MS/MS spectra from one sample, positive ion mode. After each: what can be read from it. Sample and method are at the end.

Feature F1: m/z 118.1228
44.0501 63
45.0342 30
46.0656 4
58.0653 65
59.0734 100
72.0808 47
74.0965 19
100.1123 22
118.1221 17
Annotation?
Likely N,N-Diethylethanolamine, CCN(CC)CCO (C6H15NO, [M+H]+). (p = 0.80). It comes off at 2364 s.
Fragment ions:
  44.0501: C2H6N+ loss of C4H10O
  45.0342: C2H5O+ loss of C4H11N
  46.0656: C2H8N+ loss of C4H8O
  58.0653: C3H8N+ loss of C3H8O
  72.0808: C4H10N+ loss of C2H6O
  74.0965: C4H12N+ loss of C2H4O
  100.1123: C6H14N+ loss of H2O
  118.1221: precursor
Candidates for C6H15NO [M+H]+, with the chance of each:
  N,N-Diethylethanolamine, CCN(CC)CCO, p=80%
  none of these, p=20%

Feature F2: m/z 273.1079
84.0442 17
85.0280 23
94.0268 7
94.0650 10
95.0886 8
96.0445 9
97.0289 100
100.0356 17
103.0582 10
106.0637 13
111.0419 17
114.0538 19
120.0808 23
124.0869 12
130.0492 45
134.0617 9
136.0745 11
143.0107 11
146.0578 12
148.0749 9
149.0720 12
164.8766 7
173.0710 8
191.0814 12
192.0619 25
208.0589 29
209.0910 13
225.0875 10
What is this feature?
Best ion formula, uncertain: C11H17N2O6+. (p = 0.82). It comes off at 2326 s.
Fragment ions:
  84.0442: C4H6NO+
  85.0280: C4H5O2+
  94.0650: C6H8N+
  96.0445: C5H6NO+
  97.0289: C5H5O2+
  114.0538: C5H8NO2+
  120.0808: C8H10N+
  130.0492: C5H8NO3+
  148.0749: C9H10NO+
  173.0710: C10H9N2O+
  191.0814: C10H11N2O2+ loss of CH6O4
  209.0910: C10H13N2O3+ loss of CH2O2 + H2O
  225.0875: C10H13N2O4+ loss of CH4O2

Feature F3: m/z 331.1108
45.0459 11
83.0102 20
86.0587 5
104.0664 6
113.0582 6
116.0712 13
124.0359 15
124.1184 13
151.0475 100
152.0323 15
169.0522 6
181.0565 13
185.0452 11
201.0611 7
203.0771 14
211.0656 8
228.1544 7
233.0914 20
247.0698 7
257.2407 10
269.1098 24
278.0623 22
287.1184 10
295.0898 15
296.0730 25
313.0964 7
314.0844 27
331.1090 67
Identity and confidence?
Best ion formula, uncertain: C11H20N2NaO8+. This scan alone may not settle the call. (p = 0.78). It comes off at 2337 s.
Fragment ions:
  83.0102: C2H4NaO2+
  113.0582: C4H10NaO2+
  116.0712: C5H10NO2+
  124.0359: C4H7NNaO2+
  151.0475: C5H8N2NaO2+
  152.0323: C5H7NNaO3+
  185.0452: C8H9O5+
  201.0611: C5H13O8+
  269.1098: C10H18N2NaO5+ loss of CH2O3
  314.0844: C11H17NNaO8+ loss of NH3
  331.1090: precursor

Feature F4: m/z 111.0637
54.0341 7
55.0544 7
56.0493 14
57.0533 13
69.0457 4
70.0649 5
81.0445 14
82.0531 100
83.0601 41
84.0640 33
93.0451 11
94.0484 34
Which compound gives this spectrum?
No confident formula. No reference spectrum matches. It comes off at 2333 s.

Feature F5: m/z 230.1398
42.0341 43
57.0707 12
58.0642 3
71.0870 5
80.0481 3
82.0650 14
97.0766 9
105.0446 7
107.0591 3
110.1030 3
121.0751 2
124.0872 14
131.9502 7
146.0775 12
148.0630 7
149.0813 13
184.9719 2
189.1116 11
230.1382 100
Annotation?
Fragments with one fitting formula: 121.0751 C7H9N2+, 105.0446 C6H5N2+, 97.0766 C5H9N2+, 82.0650 C5H8N+, 58.0642 C3H8N+, 57.0707 C4H9+, 42.0341 C2H4N+. Tentative formulas, best first: C12H16N5+ (score 0.29, explains 56%). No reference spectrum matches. It comes off at 2353 s.

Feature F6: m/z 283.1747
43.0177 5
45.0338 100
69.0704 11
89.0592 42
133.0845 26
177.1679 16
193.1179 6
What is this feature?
[M+H]+ of C12H26O7; best candidate, uncertain: Hexaethylene glycol, OCCOCCOCCOCCOCCOCCO. Likely class: Organooxygen compounds. (p = 0.68). It comes off at 2322 s.
Fragment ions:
  43.0177: C2H3O+
  45.0338: C2H5O+
  69.0704: C5H9+
  89.0592: C4H9O2+
Candidates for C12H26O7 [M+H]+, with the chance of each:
  Hexaethylene glycol, OCCOCCOCCOCCOCCOCCO, p=68%
  none of these, p=32%

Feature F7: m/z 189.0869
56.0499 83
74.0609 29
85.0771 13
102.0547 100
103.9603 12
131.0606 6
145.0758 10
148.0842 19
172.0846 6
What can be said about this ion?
C7H13N2O4+; most likely C7H12N2O4 as [M+H]+. No structure assigned. (p = 0.81). It comes off at 2310 s.
Fragment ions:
  56.0499: C3H6N+
  74.0609: C3H8NO+
  102.0547: C4H8NO2+ loss of C3H5NO2

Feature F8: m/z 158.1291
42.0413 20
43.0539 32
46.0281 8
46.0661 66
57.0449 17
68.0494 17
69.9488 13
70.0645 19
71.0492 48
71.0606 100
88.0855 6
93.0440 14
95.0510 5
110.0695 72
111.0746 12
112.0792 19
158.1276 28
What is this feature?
C7H16N3O+; most likely C7H15N3O as [M+H]+. No structure assigned. This scan alone may not settle the call. (p = 0.76). It comes off at 2312 s.
Fragment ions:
  43.0539: C3H7+
  46.0281: CH4NO+
  46.0661: C2H8N+
  57.0449: C2H5N2+
  68.0494: C4H6N+ loss of C3H10N2O
  70.0645: C4H8N+ loss of C3H8N2O
  71.0492: C4H7O+ loss of C3H9N3
  71.0606: C3H7N2+ loss of C4H9NO
  158.1276: precursor

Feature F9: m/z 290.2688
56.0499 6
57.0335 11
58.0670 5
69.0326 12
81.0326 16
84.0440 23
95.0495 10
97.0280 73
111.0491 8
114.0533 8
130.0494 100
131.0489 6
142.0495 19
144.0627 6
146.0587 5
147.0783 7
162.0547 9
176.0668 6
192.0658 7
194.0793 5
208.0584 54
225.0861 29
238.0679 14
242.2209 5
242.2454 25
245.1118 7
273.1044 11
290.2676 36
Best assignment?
Best ion formula, uncertain: C16H36NO3+. It comes off at 2354 s.

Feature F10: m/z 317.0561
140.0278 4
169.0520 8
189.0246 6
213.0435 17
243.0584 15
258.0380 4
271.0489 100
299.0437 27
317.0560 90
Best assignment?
Mass differences fit H2O to 299.0437, CH2O2 to 271.0489. Tentative formulas, best first: C10H13N4O6S+ (score 0.18, explains 75%). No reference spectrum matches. It comes off at 2347 s.

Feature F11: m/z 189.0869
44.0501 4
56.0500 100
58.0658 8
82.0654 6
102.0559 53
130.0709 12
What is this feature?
C7H13N2O4+; most likely C7H12N2O4 as [M+H]+. No structure assigned. Likely class: Carboxylic acids and derivatives. (p = 0.81). It comes off at 2359 s.
Fragment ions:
  44.0501: C2H6N+
  56.0500: C3H6N+
  58.0658: C3H8N+
  82.0654: C5H8N+
Candidates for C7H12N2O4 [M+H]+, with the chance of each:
  2-[3-(carboxymethyl)imidazolidin-1-yl]acetic acid, O=C(O)CN1CCN(CC(=O)O)C1, p=14%
  none of these, p=86%

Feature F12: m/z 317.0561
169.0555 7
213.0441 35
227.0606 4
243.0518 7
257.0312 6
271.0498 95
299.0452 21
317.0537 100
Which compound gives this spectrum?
Mass differences fit H2O to 299.0452, CH2O2 to 271.0498. Tentative formulas, best first: C15H10FN2O5+ (score 0.68, explains 78%). Top candidate: [M+H]+ of C15H9FN2O5. Assuming C15H10FN2O5+: assigned ions: 299.0452 C15H8FN2O4+, 271.0498 C14H8FN2O3+, 227.0606 C13H8FN2O+. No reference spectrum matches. It comes off at 2311 s.

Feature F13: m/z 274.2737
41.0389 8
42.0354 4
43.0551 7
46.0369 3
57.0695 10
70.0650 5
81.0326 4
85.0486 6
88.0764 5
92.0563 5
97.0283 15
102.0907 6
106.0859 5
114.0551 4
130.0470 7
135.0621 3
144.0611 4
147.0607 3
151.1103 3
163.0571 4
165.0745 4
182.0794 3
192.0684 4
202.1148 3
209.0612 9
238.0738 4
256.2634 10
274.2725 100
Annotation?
Ion formula C16H36NO2+; adduct and structure open. It comes off at 2378 s.

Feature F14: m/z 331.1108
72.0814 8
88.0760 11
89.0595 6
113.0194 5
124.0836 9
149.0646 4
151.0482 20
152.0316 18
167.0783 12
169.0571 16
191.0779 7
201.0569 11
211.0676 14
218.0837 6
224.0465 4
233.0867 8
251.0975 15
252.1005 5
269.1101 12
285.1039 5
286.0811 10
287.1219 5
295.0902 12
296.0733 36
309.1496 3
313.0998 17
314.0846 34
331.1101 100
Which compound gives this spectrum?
C11H20N2NaO8+; most likely C11H20N2O8 as [M+Na]+. No structure assigned. This scan alone may not settle the call. (p = 0.82). It comes off at 2377 s.
Fragment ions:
  72.0814: C4H10N+
  88.0760: C4H10NO+
  89.0595: C4H9O2+
  151.0482: C5H8N2NaO2+
  152.0316: C5H7NNaO3+
  167.0783: C6H12N2NaO2+
  191.0779: C8H12N2NaO2+
  211.0676: C7H12N2NaO4+
  269.1101: C10H18N2NaO5+ loss of CH2O3
  285.1039: C10H18N2NaO6+ loss of CH2O2
  287.1219: C10H20N2NaO6+ loss of CO2
  313.0998: C11H18N2NaO7+ loss of H2O
  314.0846: C11H17NNaO8+ loss of NH3
  331.1101: precursor
Candidates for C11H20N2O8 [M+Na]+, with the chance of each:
  NC(=O)CCC(NC(C=O)C(O)C(O)C(O)CO)C(=O)O (in silico), p=11%
  NC(=O)CCC(NC1C(O)OC(CO)C(O)C1O)C(=O)O (in silico), p=4%
  NC(=O)CCC(NC1OC(CO)C(O)C(O)C1O)C(=O)O, p=3%
  none of these, p=82%

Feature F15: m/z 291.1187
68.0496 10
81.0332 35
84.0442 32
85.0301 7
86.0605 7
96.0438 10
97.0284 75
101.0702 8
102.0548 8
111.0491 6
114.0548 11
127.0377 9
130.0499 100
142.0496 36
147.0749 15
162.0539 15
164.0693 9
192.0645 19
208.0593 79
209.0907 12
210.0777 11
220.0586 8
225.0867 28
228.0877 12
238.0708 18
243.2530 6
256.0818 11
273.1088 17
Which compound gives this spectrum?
C11H19N2O7+; most likely C11H18N2O7 as [M+H]+. No structure assigned. (p = 0.74). It comes off at 2356 s.
Fragment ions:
  68.0496: C4H6N+
  81.0332: C5H5O+
  84.0442: C4H6NO+
  86.0605: C4H8NO+
  96.0438: C5H6NO+
  97.0284: C5H5O2+
  101.0702: C4H9N2O+
  102.0548: C4H8NO2+
  114.0548: C5H8NO2+
  130.0499: C5H8NO3+
  142.0496: C6H8NO3+
  162.0539: C9H8NO2+
  192.0645: C10H10NO3+ loss of CH9NO4
  208.0593: C10H10NO4+ loss of CH9NO3
  209.0907: C10H13N2O3+ loss of CH6O4
  225.0867: C10H13N2O4+ loss of CH6O3
  228.0877: C10H14NO5+ loss of CH5NO2
  238.0708: C11H12NO5+ loss of 2 H2O + NH3
  256.0818: C11H14NO6+ loss of H2O + NH3
  273.1088: C11H17N2O6+ loss of H2O
Candidates, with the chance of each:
  Chrysopine, NC(=O)CCC1NCC2(OCC(O)C(O)C2O)OC1=O as [M+H]+, p=25%
  NC(=O)CCC(NCC(=O)C(O)C(O)C(O)CO)C(=O)O as [M+H-H2O]+, p=21%
  none of these, p=54%

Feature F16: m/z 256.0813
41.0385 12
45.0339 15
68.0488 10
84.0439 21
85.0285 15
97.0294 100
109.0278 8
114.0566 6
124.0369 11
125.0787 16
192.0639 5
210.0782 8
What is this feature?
Ion formula C11H14NO6+; adduct and structure open. This scan alone may not settle the call. It comes off at 2370 s.

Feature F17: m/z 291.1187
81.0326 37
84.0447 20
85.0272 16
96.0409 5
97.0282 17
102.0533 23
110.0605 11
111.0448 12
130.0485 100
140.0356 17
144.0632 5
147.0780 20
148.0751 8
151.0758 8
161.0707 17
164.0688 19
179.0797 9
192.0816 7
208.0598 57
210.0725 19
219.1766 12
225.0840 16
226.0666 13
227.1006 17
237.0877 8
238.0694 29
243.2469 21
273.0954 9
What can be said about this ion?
Best ion formula, uncertain: C11H19N2O7+. (p = 0.57). It comes off at 2322 s.
Fragment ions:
  81.0326: C5H5O+
  84.0447: C4H6NO+
  97.0282: C5H5O2+
  110.0605: C6H8NO+
  111.0448: C6H7O2+
  148.0751: C9H10NO+
  151.0758: C9H11O2+
  161.0707: C9H9N2O+
  208.0598: C10H10NO4+ loss of CH9NO3
  237.0877: C11H13N2O4+ loss of 3 H2O
  238.0694: C11H12NO5+ loss of 2 H2O + NH3

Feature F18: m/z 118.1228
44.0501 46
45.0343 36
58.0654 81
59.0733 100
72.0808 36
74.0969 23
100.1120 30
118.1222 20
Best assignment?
Likely N,N-Diethylethanolamine, CCN(CC)CCO (C6H15NO, [M+H]+). Likely class: Organonitrogen compounds. (p = 0.80). It comes off at 2331 s.
Fragment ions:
  44.0501: C2H6N+ loss of C4H10O
  45.0343: C2H5O+ loss of C4H11N
  58.0654: C3H8N+ loss of C3H8O
  72.0808: C4H10N+ loss of C2H6O
  74.0969: C4H12N+ loss of C2H4O
  100.1120: C6H14N+ loss of H2O
  118.1222: precursor
Candidates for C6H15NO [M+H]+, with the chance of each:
  N,N-Diethylethanolamine, CCN(CC)CCO, p=80%
  none of these, p=20%

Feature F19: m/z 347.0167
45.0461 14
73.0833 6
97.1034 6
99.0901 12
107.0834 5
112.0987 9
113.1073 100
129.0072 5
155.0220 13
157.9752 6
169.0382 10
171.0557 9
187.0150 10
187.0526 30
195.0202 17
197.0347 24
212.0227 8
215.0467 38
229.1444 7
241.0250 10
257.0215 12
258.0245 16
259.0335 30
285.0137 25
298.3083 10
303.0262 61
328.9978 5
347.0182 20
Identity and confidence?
Mass differences fit CO2 to 303.0262. Fragments with one fitting formula: 113.1073 C6H13N2+. No confident formula. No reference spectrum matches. It comes off at 2344 s.

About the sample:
Organism: Homo sapiens
MS platform: 6545 Q-TOF LC/MS
Dose: 15 uL injection
Dataset: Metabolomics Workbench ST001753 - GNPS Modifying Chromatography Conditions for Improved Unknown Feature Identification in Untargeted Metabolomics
Tags: GNPS
Accession: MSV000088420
